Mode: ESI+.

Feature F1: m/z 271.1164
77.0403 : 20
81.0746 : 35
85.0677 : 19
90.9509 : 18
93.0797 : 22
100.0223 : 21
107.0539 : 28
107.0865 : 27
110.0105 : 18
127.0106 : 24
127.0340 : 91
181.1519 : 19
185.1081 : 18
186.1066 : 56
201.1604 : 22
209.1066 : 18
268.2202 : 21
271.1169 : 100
Best ion formula, uncertain: C11H20NaO6+. Another ion of the same compound would help confirm this. Some main peaks are unassigned, so the spectrum may be mixed. Retention time: 148 s.

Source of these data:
Mass spectrometer: maXis
Study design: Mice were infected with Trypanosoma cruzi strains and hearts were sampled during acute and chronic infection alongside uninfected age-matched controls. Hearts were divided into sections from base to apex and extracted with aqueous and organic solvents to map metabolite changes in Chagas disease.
This injection: run type: pooled QC
Data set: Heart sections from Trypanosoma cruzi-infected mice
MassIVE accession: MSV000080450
